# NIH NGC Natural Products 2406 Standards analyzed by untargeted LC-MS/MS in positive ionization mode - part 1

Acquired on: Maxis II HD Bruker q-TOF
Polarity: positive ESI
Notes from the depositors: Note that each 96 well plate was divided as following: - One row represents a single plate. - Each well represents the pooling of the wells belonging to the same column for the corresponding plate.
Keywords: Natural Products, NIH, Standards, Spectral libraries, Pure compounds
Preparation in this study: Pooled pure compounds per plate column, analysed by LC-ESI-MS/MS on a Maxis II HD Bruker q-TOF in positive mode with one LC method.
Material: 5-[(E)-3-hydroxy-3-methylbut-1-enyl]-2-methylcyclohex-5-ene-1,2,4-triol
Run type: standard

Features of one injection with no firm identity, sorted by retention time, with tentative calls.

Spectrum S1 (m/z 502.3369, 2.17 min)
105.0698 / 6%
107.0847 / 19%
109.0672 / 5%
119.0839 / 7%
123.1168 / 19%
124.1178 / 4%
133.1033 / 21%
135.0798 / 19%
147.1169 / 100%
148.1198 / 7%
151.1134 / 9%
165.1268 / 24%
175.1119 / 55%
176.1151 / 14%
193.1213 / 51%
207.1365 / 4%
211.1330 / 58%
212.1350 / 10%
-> Tentative composition C26H48NO8+.
Ranked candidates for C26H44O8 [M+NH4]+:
- Pseudomonic acid C, CC(=CC(=O)OCCCCCCCCC(=O)O)CC1OCC(CC=CC(C)C(C)O)C(O)C1O 0.12
- not listed 0.88
Fragment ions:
- m/z 211.1330 C12H19O3+
- m/z 207.1365 C13H19O2+
- m/z 193.1213 C12H17O2+
- m/z 175.1119 C12H15O+
- m/z 165.1268 C11H17O+
- m/z 151.1134 C10H15O+
- m/z 147.1169 C11H15+
- m/z 135.0798 C9H11O+
- m/z 123.1168 C9H15+
- m/z 119.0839 C9H11+
- m/z 107.0847 C8H11+
- m/z 105.0698 C8H9+

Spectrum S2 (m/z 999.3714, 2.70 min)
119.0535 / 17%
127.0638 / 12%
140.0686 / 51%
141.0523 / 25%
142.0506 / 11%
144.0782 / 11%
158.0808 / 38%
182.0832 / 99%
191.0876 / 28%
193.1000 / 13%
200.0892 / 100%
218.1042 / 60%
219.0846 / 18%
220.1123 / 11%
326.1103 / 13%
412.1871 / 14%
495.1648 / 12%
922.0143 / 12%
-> Tentative composition C52H59N2O18+. This ion alone may not settle the call.
Fragment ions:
- m/z 326.1103 C11H20NO10+
- m/z 220.1123 C16H14N+
- m/z 219.0846 C9H15O6+
- m/z 218.1042 C9H16NO5+
- m/z 193.1000 C15H13+
- m/z 191.0876 C15H11+
- m/z 158.0808 C7H12NO3+
- m/z 142.0506 C6H8NO3+
- m/z 141.0523 C2H9N2O5+

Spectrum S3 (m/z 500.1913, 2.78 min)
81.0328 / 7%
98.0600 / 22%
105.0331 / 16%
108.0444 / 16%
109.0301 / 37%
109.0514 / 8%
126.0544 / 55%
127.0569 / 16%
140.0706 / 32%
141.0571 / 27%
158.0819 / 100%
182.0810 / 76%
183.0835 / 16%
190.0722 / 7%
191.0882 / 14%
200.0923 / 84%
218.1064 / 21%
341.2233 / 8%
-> [M+H]+ of C26H29NO9; probably COCC1OC(OC2OC(=O)C(C(O)c3ccccc3)=C2c2ccccc2)C(NC(C)=O)C(O)C1O or a near isomer. Class: Organooxygen compounds.
Ranked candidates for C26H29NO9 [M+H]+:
- COCC1OC(OC2OC(=O)C(C(O)c3ccccc3)=C2c2ccccc2)C(NC(C)=O)C(O)C1O 0.42
- Malfilamentoside B, COCC1OC(OC2OC(=O)C(c3ccccc3)=C2C(O)c2ccccc2)C(NC(C)=O)C(O)C1O 0.16
- not listed 0.42
Fragment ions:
- m/z 200.0923 C9H14NO4+
- m/z 190.0722 C7H12NO5+
- m/z 182.0810 C9H12NO3+
- m/z 158.0819 C7H12NO3+
- m/z 140.0706 C7H10NO2+
- m/z 126.0544 C6H8NO2+
- m/z 109.0301 C6H5O2+
- m/z 108.0444 C6H6NO+
- m/z 105.0331 C7H5O+
- m/z 98.0600 C5H8NO+
- m/z 81.0328 C5H5O+

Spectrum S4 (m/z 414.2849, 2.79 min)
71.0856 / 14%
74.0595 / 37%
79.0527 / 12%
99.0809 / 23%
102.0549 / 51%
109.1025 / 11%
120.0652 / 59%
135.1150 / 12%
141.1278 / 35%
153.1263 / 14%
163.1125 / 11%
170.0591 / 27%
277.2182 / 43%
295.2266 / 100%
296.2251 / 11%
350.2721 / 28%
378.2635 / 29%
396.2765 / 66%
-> Tentative composition C22H40NO6+.
Fragment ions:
- m/z 396.2765 C22H38NO5+ (H2O lost)
- m/z 378.2635 C22H36NO4+ (2 H2O lost)
- m/z 350.2721 C21H36NO3+ (CH2O2 + H2O lost)
- m/z 296.2251 C17H30NO3+ (C5H10O3 lost)
- m/z 295.2266 C18H31O3+ (C4H9NO3 lost)
- m/z 277.2182 C18H29O2+ (C4H11NO4 lost)
- m/z 170.0591 C11H8NO+
- m/z 163.1125 C11H15O+
- m/z 153.1263 C10H17O+
- m/z 141.1278 C9H17O+
- m/z 135.1150 C10H15+
- m/z 120.0652 C4H10NO3+
- m/z 109.1025 C8H13+
- m/z 102.0549 C4H8NO2+
- m/z 99.0809 C6H11O+
- m/z 79.0527 C6H7+
- m/z 74.0595 C3H8NO+
- m/z 71.0856 C5H11+

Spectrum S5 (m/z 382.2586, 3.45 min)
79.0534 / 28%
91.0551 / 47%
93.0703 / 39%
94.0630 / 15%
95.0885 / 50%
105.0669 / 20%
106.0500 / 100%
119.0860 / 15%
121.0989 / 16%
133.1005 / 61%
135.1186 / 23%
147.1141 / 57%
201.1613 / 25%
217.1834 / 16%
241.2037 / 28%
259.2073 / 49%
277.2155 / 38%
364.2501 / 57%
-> Tentative composition C21H36NO5+.
Fragment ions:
- m/z 364.2501 C21H34NO4+ (H2O lost)
- m/z 277.2155 C18H29O2+ (C3H7NO3 lost)
- m/z 259.2073 C18H27O+ (C3H9NO4 lost)
- m/z 135.1186 C10H15+
- m/z 133.1005 C10H13+
- m/z 119.0860 C9H11+
- m/z 93.0703 C7H9+
- m/z 91.0551 C7H7+
- m/z 79.0534 C6H7+

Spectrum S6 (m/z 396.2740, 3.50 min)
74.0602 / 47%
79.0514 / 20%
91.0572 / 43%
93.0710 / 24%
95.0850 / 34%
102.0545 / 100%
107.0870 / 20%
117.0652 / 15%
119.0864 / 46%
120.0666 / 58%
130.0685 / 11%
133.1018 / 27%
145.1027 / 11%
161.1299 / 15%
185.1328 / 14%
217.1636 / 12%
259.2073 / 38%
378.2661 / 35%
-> Likely formula C22H37NO5 ([M+H]+, ion C22H38NO5+).
Fragment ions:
- m/z 378.2661 C22H36NO4+ (H2O lost)
- m/z 259.2073 C18H27O+ (C4H11NO4 lost)
- m/z 185.1328 C14H17+
- m/z 145.1027 C11H13+
- m/z 133.1018 C10H13+
- m/z 120.0666 C4H10NO3+
- m/z 119.0864 C9H11+
- m/z 107.0870 C8H11+
- m/z 102.0545 C4H8NO2+
- m/z 95.0850 C7H11+
- m/z 93.0710 C7H9+
- m/z 74.0602 C3H8NO+
